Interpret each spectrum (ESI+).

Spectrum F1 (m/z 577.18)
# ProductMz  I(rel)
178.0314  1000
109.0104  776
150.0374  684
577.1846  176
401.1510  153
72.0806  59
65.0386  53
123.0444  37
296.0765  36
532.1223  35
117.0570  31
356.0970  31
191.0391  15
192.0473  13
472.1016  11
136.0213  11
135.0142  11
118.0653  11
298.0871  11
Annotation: By mass alone: 72.0806 C4H10N+, 65.0386 C5H5+. Observed at 248 s.

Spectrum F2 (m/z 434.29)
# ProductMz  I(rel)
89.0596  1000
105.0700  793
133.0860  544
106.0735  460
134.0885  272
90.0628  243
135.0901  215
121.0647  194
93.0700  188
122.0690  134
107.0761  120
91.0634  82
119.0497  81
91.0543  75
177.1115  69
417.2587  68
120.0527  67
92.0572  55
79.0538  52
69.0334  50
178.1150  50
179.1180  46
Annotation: By mass alone: 133.0860 C6H13O3+, 121.0647 C8H9O+, 105.0700 C8H9+, 93.0700 C7H9+, 91.0543 C7H7+, 89.0596 C4H9O2+, 79.0538 C6H7+, 69.0334 C4H5O+. Commonly read as 133.0860 (polyethylene glycol unit), 89.0596 (polyethylene glycol unit), though other structures fit. Observed at 248 s.

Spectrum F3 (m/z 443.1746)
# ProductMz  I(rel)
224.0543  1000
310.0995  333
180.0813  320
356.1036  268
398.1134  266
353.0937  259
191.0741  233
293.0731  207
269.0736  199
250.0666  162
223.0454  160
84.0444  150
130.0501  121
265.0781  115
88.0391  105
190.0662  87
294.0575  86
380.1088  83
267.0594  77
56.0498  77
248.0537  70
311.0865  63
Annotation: By mass alone: 130.0501 C5H8NO3+, 88.0391 C3H6NO2+, 84.0444 C4H6NO+, 56.0498 C3H6N+. Commonly read as 84.0444 (glutamate or glutamine fragment), though other structures fit. Observed at 250 s.

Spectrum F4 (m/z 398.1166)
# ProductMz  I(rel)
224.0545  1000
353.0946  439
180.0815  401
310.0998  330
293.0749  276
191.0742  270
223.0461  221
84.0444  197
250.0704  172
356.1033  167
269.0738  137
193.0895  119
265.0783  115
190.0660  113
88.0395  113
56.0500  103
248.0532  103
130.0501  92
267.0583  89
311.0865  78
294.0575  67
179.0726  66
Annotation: By mass alone: 130.0501 C5H8NO3+, 88.0395 C3H6NO2+, 84.0444 C4H6NO+, 56.0500 C3H6N+. Commonly read as 84.0444 (glutamate or glutamine fragment), though other structures fit. Observed at 250 s.

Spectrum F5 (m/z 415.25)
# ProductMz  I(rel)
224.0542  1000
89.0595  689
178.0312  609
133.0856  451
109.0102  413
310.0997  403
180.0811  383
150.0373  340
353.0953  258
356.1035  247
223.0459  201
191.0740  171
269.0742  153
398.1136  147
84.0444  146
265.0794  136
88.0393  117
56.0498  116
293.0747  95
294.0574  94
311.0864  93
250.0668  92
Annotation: By mass alone: 133.0856 C6H13O3+, 89.0595 C4H9O2+, 88.0393 C3H6NO2+, 84.0444 C4H6NO+, 56.0498 C3H6N+. Commonly read as 133.0856 (polyethylene glycol unit), 89.0595 (polyethylene glycol unit), though other structures fit. Observed at 252 s.

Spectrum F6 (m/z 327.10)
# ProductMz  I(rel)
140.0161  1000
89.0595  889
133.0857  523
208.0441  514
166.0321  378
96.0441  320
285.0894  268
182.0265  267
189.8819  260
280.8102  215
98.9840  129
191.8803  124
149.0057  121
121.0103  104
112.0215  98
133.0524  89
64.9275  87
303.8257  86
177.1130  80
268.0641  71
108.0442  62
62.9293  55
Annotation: By mass alone: 133.0857 C6H13O3+, 108.0442 C6H6NO+, 96.0441 C5H6NO+, 89.0595 C4H9O2+. Commonly read as 133.0857 (polyethylene glycol unit), 89.0595 (polyethylene glycol unit), though other structures fit. Observed at 255 s.

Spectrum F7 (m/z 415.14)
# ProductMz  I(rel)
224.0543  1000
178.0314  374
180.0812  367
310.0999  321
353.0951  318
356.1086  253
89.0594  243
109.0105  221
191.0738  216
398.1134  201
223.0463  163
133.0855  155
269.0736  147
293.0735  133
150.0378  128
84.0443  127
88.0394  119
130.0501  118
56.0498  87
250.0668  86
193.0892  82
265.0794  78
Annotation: By mass alone: 133.0855 C6H13O3+, 130.0501 C5H8NO3+, 89.0594 C4H9O2+, 88.0394 C3H6NO2+, 84.0443 C4H6NO+, 56.0498 C3H6N+. Commonly read as 133.0855 (polyethylene glycol unit), 89.0594 (polyethylene glycol unit), though other structures fit. Observed at 255 s.

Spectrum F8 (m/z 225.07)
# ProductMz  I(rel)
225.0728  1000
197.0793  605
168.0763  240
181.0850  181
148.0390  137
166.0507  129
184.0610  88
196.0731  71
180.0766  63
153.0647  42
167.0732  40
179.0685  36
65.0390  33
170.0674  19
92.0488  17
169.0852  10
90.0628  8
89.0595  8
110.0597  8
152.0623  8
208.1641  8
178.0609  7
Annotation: By mass alone: 65.0390 C5H5+. Observed at 258 s.

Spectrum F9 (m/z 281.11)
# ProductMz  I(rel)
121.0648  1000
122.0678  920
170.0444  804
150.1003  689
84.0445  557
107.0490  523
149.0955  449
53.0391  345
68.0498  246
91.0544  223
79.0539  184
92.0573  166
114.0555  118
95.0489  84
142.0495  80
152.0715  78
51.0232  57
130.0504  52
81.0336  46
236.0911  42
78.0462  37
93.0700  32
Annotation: By mass alone: 142.0495 C6H8NO3+, 130.0504 C5H8NO3+, 121.0648 C8H9O+, 114.0555 C5H8NO2+, 107.0490 C7H7O+, 95.0489 C6H7O+, 91.0544 C7H7+, 84.0445 C4H6NO+, 79.0539 C6H7+, 68.0498 C4H6N+, 53.0391 C4H5+, 51.0232 C4H3+. Commonly read as 91.0544 (benzyl or tropylium), 84.0445 (glutamate or glutamine fragment), though other structures fit. Observed at 258 s.

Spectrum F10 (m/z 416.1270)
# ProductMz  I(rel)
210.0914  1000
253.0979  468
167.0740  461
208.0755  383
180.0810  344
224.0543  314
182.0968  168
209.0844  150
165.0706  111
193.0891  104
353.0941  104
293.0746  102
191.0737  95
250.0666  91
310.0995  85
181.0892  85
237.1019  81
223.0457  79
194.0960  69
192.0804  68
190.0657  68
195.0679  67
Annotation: By mass alone: 165.0706 C13H9+. Observed at 260 s.

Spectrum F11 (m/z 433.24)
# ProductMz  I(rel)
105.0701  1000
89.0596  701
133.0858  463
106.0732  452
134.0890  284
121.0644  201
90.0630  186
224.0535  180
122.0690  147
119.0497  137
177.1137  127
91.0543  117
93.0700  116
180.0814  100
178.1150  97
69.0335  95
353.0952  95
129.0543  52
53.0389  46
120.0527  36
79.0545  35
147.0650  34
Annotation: By mass alone: 133.0858 C6H13O3+, 129.0543 C6H9O3+, 121.0644 C8H9O+, 105.0701 C8H9+, 93.0700 C7H9+, 91.0543 C7H7+, 89.0596 C4H9O2+, 69.0335 C4H5O+. Commonly read as 133.0858 (polyethylene glycol unit), 89.0596 (polyethylene glycol unit), though other structures fit. Observed at 260 s.

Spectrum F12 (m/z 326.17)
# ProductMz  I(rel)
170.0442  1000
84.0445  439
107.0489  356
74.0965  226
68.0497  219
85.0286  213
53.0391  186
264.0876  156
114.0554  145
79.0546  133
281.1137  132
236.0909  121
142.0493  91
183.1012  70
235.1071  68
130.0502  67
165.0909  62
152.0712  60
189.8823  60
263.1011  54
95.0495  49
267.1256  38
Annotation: By mass alone: 152.0712 C8H10NO2+, 130.0502 C5H8NO3+, 114.0554 C5H8NO2+, 107.0489 C7H7O+, 85.0286 C4H5O2+, 84.0445 C4H6NO+, 79.0546 C6H7+, 74.0965 C4H12N+, 68.0497 C4H6N+, 53.0391 C4H5+. Commonly read as 84.0445 (glutamate or glutamine fragment), though other structures fit. Observed at 261 s.

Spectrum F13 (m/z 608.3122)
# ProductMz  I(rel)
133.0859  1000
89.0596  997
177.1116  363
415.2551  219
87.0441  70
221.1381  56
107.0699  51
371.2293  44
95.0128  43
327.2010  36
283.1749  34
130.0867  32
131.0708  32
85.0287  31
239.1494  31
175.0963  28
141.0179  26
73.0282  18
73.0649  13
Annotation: By mass alone: 133.0859 C6H13O3+, 107.0699 C4H11O3+, 89.0596 C4H9O2+, 87.0441 C4H7O2+. Commonly read as 133.0859 (polyethylene glycol unit), 89.0596 (polyethylene glycol unit), though other structures fit. Observed at 261 s.

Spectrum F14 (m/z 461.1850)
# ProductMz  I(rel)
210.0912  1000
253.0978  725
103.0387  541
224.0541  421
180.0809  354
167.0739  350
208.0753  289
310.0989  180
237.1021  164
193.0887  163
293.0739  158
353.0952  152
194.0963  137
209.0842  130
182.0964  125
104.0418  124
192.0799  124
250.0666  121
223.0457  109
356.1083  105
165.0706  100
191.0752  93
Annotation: By mass alone: 103.0387 C4H7O3+. Observed at 261 s.

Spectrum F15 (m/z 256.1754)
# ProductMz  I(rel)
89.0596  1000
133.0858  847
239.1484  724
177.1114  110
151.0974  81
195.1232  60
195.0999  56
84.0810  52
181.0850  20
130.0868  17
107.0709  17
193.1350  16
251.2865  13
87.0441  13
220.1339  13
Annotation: No confident match or formula. Observed at 262 s.

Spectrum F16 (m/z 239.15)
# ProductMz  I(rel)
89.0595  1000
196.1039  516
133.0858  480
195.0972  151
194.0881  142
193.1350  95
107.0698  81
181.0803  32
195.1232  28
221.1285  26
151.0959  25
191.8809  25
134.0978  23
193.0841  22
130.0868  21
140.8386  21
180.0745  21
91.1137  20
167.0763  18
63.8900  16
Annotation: By mass alone: 133.0858 C6H13O3+, 107.0698 C4H11O3+, 89.0595 C4H9O2+. Commonly read as 133.0858 (polyethylene glycol unit), 89.0595 (polyethylene glycol unit), though other structures fit. Observed at 263 s.

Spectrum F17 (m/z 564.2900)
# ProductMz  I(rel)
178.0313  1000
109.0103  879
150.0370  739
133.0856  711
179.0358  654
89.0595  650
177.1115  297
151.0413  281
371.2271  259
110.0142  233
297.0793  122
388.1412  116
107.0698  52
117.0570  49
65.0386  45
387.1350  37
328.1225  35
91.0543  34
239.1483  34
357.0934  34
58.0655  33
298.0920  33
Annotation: By mass alone: 133.0856 C6H13O3+, 107.0698 C4H11O3+, 89.0595 C4H9O2+. Commonly read as 133.0856 (polyethylene glycol unit), 89.0595 (polyethylene glycol unit), though other structures fit. Observed at 264 s.

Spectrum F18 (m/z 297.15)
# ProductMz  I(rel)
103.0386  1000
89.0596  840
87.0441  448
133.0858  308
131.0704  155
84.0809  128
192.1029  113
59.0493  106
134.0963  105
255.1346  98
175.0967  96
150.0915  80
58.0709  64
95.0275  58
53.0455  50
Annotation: Probably not a sample metabolite as such: magnesium adduct ion, MgC10H24N3O4Na+. Observed at 265 s.

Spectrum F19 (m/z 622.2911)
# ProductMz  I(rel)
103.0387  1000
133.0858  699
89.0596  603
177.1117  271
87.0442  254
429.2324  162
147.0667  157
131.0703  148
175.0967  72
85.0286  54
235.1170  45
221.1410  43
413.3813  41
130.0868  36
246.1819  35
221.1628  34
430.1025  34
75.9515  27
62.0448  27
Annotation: By mass alone: 147.0667 C7H7N4+, 133.0858 C6H13O3+, 131.0703 C6H11O3+, 103.0387 C4H7O3+, 89.0596 C4H9O2+, 87.0442 C4H7O2+, 85.0286 C4H5O2+. Commonly read as 133.0858 (polyethylene glycol unit), 89.0596 (polyethylene glycol unit), though other structures fit. Observed at 265 s.

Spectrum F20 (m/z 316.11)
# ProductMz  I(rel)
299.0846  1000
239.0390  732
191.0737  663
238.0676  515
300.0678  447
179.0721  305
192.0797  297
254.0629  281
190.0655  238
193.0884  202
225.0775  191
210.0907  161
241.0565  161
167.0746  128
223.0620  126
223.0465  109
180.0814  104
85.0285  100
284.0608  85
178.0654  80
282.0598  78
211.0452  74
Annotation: By mass alone: 85.0285 C4H5O2+. Observed at 266 s.

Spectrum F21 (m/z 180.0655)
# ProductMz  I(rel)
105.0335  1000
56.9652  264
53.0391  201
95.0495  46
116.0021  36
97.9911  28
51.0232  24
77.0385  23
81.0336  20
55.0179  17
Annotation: By mass alone: 53.0391 C4H5+. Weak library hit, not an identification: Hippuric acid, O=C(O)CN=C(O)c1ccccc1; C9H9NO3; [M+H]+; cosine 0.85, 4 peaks. Observed at 267 s.

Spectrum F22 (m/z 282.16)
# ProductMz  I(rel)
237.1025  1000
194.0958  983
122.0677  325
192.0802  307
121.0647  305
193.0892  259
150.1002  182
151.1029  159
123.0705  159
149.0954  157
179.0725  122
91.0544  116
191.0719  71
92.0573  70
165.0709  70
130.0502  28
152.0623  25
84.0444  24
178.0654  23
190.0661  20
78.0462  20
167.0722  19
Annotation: By mass alone: 121.0647 C8H9O+, 91.0544 C7H7+. Observed at 269 s.

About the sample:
Species: Homo sapiens
Instrument: Q Exactive
Smoking: ExSmoker
Method: pHILIC, Q Exactive, positive mode MS/MS
Material: urine
Clinical group: resistant hypertension patients
Extract: chloroform/methanol/water (1:3:1)
Dataset: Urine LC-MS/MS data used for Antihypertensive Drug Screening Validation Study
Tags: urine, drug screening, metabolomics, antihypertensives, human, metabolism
